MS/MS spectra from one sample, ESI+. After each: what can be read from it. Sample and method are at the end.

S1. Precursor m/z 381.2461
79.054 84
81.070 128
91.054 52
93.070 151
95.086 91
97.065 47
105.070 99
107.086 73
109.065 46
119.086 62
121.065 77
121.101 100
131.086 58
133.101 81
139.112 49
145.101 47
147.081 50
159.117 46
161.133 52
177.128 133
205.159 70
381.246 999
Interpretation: Candidate ion formulas, none certain: C22H37O3S+ (score 0.55, explains 100%). If C22H37O3S+: assigned ions: 205.159 C14H21O+, 177.128 C12H17O+, 161.133 C12H17+, 159.117 C12H15+, 147.081 C10H11O+, 145.101 C11H13+, 139.112 C9H15O+, 133.101 C10H13+, 131.086 C10H11+, 121.101 C9H13+, 121.065 C8H9O+, 119.086 C9H11+, 109.065 C7H9O+, 107.086 C8H11+, 105.070 C8H9+, 97.065 C6H9O+, 95.086 C7H11+, 93.070 C7H9+, 91.054 C7H7+, 81.070 C6H9+, 79.054 C6H7+. tR 7.7 min.

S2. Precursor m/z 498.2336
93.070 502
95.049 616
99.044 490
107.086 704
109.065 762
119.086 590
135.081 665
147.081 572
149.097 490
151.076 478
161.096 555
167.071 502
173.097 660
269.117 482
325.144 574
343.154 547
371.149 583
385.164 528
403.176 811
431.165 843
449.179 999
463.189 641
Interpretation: Ion formula C24H36NO10+; adduct and structure open. tR 7.7 min.
Peak assignments: m/z 403.176 C22H27O7+; m/z 385.164 C22H25O6+; m/z 371.149 C21H23O6+; m/z 269.117 C17H17O3+; m/z 173.097 C12H13O+; m/z 167.071 C9H11O3+; m/z 161.096 C11H13O+; m/z 151.076 C9H11O2+; m/z 149.097 C10H13O+; m/z 147.081 C10H11O+; m/z 135.081 C9H11O+; m/z 119.086 C9H11+; m/z 109.065 C7H9O+; m/z 107.086 C8H11+; m/z 99.044 C5H7O2+; m/z 95.049 C6H7O+; m/z 93.070 C7H9+

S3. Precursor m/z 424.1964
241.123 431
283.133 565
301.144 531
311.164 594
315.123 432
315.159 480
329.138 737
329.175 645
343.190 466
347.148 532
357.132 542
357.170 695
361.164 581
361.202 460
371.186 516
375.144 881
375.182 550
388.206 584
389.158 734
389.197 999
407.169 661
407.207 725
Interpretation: C21H30NO8+; most likely C21H26O8 as [M+NH4]+. No structure assigned. tR 7.7 min.
Peak assignments: m/z 375.144 C20H23O7+; m/z 329.175 C20H25O4+; m/z 329.138 C19H21O5+; m/z 315.159 C19H23O4+; m/z 315.123 C18H19O5+; m/z 311.164 C20H23O3+; m/z 301.144 C18H21O4+; m/z 283.133 C18H19O3+; m/z 241.123 C16H17O2+

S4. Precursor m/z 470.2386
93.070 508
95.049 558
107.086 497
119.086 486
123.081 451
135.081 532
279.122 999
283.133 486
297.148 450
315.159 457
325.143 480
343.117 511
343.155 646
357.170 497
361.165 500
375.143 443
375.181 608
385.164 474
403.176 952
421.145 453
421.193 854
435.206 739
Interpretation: C23H36NO9+; most likely C23H32O9 as [M+NH4]+. No structure assigned. tR 7.7 min.
Peak assignments: m/z 403.176 C22H27O7+; m/z 375.181 C21H27O6+; m/z 361.165 C20H25O6+; m/z 357.170 C21H25O5+; m/z 343.155 C20H23O5+; m/z 325.143 C20H21O4+; m/z 135.081 C9H11O+; m/z 123.081 C8H11O+; m/z 119.086 C9H11+; m/z 107.086 C8H11+; m/z 95.049 C6H7O+; m/z 93.070 C7H9+

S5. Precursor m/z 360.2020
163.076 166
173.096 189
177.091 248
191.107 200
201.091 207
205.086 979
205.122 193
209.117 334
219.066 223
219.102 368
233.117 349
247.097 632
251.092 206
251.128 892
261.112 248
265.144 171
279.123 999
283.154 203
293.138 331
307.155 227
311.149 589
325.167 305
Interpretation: Reads as calcium adduct ion (CaC12H33N4O4Na+). tR 7.8 min.

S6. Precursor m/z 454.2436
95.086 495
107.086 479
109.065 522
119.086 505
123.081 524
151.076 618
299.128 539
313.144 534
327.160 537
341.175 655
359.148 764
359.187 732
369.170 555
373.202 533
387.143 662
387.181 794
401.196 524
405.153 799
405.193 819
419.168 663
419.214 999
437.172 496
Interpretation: C23H36NO8+; most likely C23H32O8 as [M+NH4]+. No structure assigned. tR 7.8 min.
Peak assignments: m/z 401.196 C23H29O6+; m/z 387.181 C22H27O6+; m/z 373.202 C22H29O5+; m/z 369.170 C22H25O5+; m/z 359.187 C21H27O5+; m/z 359.148 C20H23O6+; m/z 341.175 C21H25O4+; m/z 327.160 C20H23O4+; m/z 151.076 C9H11O2+; m/z 123.081 C8H11O+; m/z 119.086 C9H11+; m/z 109.065 C7H9O+; m/z 107.086 C8H11+; m/z 95.086 C7H11+

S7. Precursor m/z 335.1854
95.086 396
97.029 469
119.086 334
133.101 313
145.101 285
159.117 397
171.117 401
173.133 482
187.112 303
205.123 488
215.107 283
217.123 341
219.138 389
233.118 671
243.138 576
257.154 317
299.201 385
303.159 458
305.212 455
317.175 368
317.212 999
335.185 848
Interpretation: Ion formula C19H27O5+; adduct and structure open. tR 7.9 min.
Peak assignments: m/z 335.185 precursor; m/z 317.175 C19H25O4+; m/z 303.159 C18H23O4+; m/z 257.154 C17H21O2+; m/z 243.138 C16H19O2+; m/z 233.118 C14H17O3+; m/z 219.138 C14H19O2+; m/z 217.123 C14H17O2+; m/z 215.107 C14H15O2+; m/z 205.123 C13H17O2+; m/z 187.112 C13H15O+; m/z 173.133 C13H17+; m/z 171.117 C13H15+; m/z 159.117 C12H15+; m/z 145.101 C11H13+; m/z 133.101 C10H13+; m/z 119.086 C9H11+; m/z 97.029 C5H5O2+; m/z 95.086 C7H11+

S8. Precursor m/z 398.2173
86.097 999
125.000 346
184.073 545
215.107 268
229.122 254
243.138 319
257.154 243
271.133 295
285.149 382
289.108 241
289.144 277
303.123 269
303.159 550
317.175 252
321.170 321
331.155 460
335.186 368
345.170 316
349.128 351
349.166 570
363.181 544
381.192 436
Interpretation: Precursor loses NH3 to 381.192, H2O + NH3 to 363.181. Candidate ion formulas, none certain: C20H32NO7+ (score 0.87, explains 82%). If C20H32NO7+: assigned ions: 381.192 C20H29O7+, 363.181 C20H27O6+, 349.166 C19H25O6+, 345.170 C20H25O5+, 335.186 C19H27O5+, 331.155 C19H23O5+, 321.170 C18H25O5+, 317.175 C19H25O4+, 303.159 C18H23O4+, 303.123 C17H19O5+, 289.144 C17H21O4+, 285.149 C18H21O3+, 271.133 C17H19O3+, 257.154 C17H21O2+, 215.107 C14H15O2+. tR 7.9 min.

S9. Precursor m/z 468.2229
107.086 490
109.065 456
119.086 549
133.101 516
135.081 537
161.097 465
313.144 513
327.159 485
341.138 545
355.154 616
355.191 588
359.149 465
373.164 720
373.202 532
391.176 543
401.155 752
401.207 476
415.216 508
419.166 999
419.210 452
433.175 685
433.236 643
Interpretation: C23H34NO9+; most likely C23H30O9 as [M+NH4]+. No structure assigned. tR 7.9 min.
Peak assignments: m/z 391.176 C21H27O7+; m/z 373.202 C22H29O5+; m/z 373.164 C21H25O6+; m/z 359.149 C20H23O6+; m/z 355.191 C22H27O4+; m/z 355.154 C21H23O5+; m/z 341.138 C20H21O5+; m/z 327.159 C20H23O4+; m/z 161.097 C11H13O+; m/z 135.081 C9H11O+; m/z 133.101 C10H13+; m/z 119.086 C9H11+; m/z 109.065 C7H9O+; m/z 107.086 C8H11+

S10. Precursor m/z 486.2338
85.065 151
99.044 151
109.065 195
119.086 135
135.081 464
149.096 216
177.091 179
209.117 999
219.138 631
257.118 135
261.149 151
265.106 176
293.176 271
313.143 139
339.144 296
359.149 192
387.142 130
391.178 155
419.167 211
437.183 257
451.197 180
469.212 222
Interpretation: Best ion formula, uncertain: C23H36NO10+. tR 8.0 min.
Peak assignments: m/z 451.197 C23H31O9+; m/z 359.149 C20H23O6+; m/z 339.144 C17H23O7+; m/z 293.176 C17H25O4+; m/z 261.149 C16H21O3+; m/z 257.118 C16H17O3+; m/z 219.138 C14H19O2+; m/z 209.117 C12H17O3+; m/z 177.091 C11H13O2+; m/z 149.096 C10H13O+; m/z 135.081 C9H11O+; m/z 119.086 C9H11+; m/z 109.065 C7H9O+; m/z 99.044 C5H7O2+; m/z 85.065 C5H9O+

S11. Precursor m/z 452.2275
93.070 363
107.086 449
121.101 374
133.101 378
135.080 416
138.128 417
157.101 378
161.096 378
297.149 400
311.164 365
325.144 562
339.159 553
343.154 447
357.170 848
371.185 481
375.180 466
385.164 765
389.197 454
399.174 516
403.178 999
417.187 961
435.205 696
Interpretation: Ion formula C23H34NO8+; adduct and structure open. tR 8.0 min.
Peak assignments: m/z 389.197 C22H29O6+; m/z 385.164 C22H25O6+; m/z 375.180 C21H27O6+; m/z 371.185 C22H27O5+; m/z 357.170 C21H25O5+; m/z 343.154 C20H23O5+; m/z 339.159 C21H23O4+; m/z 325.144 C20H21O4+; m/z 311.164 C20H23O3+; m/z 161.096 C11H13O+; m/z 157.101 C12H13+; m/z 135.080 C9H11O+; m/z 133.101 C10H13+; m/z 121.101 C9H13+; m/z 107.086 C8H11+; m/z 93.070 C7H9+

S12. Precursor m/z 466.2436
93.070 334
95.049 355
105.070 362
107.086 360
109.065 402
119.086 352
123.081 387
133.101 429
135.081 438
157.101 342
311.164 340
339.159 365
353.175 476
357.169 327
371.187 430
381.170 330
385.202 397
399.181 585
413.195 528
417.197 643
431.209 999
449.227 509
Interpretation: C24H36NO8+; most likely C24H32O8 as [M+NH4]+. No structure assigned. tR 8.0 min.
Peak assignments: m/z 399.181 C23H27O6+; m/z 385.202 C23H29O5+; m/z 381.170 C23H25O5+; m/z 371.187 C22H27O5+; m/z 357.169 C21H25O5+; m/z 353.175 C22H25O4+; m/z 339.159 C21H23O4+; m/z 157.101 C12H13+; m/z 135.081 C9H11O+; m/z 133.101 C10H13+; m/z 123.081 C8H11O+; m/z 119.086 C9H11+; m/z 109.065 C7H9O+; m/z 107.086 C8H11+; m/z 105.070 C8H9+; m/z 95.049 C6H7O+; m/z 93.070 C7H9+

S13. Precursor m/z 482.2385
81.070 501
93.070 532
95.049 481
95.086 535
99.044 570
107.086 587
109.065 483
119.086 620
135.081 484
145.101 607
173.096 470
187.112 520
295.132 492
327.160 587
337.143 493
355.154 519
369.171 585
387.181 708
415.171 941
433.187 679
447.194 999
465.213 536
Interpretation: Best ion formula, uncertain: C24H36NO9+. tR 8.1 min.
Peak assignments: m/z 465.213 C24H33O9+; m/z 433.187 C23H29O8+; m/z 387.181 C22H27O6+; m/z 369.171 C22H25O5+; m/z 355.154 C21H23O5+; m/z 337.143 C21H21O4+; m/z 187.112 C13H15O+; m/z 173.096 C12H13O+; m/z 145.101 C11H13+; m/z 135.081 C9H11O+; m/z 119.086 C9H11+; m/z 109.065 C7H9O+; m/z 107.086 C8H11+; m/z 99.044 C5H7O2+; m/z 95.086 C7H11+; m/z 95.049 C6H7O+; m/z 93.070 C7H9+; m/z 81.070 C6H9+

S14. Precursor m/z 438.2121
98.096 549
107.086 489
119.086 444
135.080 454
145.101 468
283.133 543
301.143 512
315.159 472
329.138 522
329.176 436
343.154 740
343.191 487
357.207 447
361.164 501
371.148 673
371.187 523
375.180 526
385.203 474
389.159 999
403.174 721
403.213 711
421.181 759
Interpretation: Ion formula C22H32NO8+; adduct and structure open. A better scan would help confirm this. tR 8.1 min.
Peak assignments: m/z 389.159 C21H25O7+; m/z 375.180 C21H27O6+; m/z 371.148 C21H23O6+; m/z 343.191 C21H27O4+; m/z 343.154 C20H23O5+; m/z 329.176 C20H25O4+; m/z 329.138 C19H21O5+; m/z 315.159 C19H23O4+; m/z 301.143 C18H21O4+; m/z 145.101 C11H13+; m/z 135.080 C9H11O+; m/z 119.086 C9H11+; m/z 107.086 C8H11+

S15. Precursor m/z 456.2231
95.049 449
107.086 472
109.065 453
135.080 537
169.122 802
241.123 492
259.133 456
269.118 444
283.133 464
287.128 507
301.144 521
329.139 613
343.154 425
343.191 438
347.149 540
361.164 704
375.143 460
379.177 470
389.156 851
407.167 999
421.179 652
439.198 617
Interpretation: Ion formula C22H34NO9+; adduct and structure open. tR 8.1 min.
Peak assignments: m/z 439.198 C22H31O9+; m/z 379.177 C20H27O7+; m/z 375.143 C20H23O7+; m/z 361.164 C20H25O6+; m/z 347.149 C19H23O6+; m/z 343.191 C21H27O4+; m/z 343.154 C20H23O5+; m/z 329.139 C19H21O5+; m/z 259.133 C16H19O3+; m/z 241.123 C16H17O2+; m/z 169.122 C10H17O2+; m/z 135.080 C9H11O+; m/z 109.065 C7H9O+; m/z 107.086 C8H11+; m/z 95.049 C6H7O+

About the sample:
Source given for the study: Ocean Environmental Samples
Mass spectrometer: Q Exactive
Method: Q Exactive
Dataset: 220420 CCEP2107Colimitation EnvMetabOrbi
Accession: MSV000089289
